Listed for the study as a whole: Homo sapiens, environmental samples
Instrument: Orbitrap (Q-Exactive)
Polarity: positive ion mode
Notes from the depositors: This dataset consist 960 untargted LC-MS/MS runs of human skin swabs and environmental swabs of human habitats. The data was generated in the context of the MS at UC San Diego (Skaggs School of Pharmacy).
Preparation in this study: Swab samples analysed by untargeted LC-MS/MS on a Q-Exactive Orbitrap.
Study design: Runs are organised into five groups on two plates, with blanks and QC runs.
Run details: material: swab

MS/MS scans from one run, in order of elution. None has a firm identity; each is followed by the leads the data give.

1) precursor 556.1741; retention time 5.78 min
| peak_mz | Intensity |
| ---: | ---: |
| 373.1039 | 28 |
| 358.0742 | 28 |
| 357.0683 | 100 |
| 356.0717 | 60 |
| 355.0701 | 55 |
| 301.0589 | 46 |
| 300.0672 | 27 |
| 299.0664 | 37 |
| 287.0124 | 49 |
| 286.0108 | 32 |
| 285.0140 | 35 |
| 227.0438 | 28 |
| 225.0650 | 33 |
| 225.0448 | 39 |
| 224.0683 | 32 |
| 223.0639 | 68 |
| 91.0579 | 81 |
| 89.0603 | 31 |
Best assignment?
Low-mass fragments fit 89.0603 C4H9O2+. Possible markers: 89.0603 (polyethylene glycol unit). No confident formula. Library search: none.

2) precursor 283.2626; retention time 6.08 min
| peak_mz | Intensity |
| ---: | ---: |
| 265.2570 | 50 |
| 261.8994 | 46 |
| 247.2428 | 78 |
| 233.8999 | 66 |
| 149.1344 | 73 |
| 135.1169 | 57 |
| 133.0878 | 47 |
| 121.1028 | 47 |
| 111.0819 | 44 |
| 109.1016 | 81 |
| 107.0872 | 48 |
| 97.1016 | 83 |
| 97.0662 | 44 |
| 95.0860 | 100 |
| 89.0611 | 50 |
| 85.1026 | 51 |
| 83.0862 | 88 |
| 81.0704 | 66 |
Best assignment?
Ion formula C18H35O2+; adduct and structure open. This scan alone may not settle the call.

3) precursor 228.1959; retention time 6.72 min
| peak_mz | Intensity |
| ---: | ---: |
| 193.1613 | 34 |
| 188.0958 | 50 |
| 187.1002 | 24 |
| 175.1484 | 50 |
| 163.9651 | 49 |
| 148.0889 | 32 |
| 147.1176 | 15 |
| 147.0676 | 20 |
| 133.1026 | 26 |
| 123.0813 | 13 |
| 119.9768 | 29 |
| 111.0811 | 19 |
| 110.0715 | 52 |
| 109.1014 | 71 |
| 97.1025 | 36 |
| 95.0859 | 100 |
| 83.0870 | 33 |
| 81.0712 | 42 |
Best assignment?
Ion formula C13H26NO2+; adduct and structure open.

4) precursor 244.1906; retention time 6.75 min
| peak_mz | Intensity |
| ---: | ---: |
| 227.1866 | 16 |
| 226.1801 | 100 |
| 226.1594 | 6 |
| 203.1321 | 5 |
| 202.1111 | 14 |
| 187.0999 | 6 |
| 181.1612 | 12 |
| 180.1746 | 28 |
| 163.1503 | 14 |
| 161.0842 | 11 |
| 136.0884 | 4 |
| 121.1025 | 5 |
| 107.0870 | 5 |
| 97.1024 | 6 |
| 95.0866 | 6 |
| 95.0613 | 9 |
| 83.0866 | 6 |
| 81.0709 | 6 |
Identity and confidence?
Likely N-Undecanoylglycine, CCCCCCCCCCC(=O)NCC(=O)O or a close isomer (C13H25NO3, [M+H]+).

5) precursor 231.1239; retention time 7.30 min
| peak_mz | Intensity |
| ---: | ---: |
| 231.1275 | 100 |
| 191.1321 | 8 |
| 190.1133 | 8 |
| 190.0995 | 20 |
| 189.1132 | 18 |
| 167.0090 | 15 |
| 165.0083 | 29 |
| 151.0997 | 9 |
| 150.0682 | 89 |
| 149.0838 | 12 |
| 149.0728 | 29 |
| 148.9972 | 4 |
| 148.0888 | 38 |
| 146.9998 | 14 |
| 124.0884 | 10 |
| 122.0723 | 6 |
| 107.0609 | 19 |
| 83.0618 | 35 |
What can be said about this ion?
Mass differences fit C2H2O to 189.1132. Low-mass fragments fit 107.0609 C6H7N2+. No confident formula. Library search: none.

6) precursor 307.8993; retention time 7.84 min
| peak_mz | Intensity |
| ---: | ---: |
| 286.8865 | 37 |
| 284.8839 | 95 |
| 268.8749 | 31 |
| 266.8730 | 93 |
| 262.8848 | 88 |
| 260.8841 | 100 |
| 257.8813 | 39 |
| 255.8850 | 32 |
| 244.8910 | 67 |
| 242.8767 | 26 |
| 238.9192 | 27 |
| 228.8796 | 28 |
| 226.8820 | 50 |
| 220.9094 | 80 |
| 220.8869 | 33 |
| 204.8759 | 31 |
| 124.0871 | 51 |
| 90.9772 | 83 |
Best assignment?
Reads as inorganic or metal-containing ion. (p = 0.80)
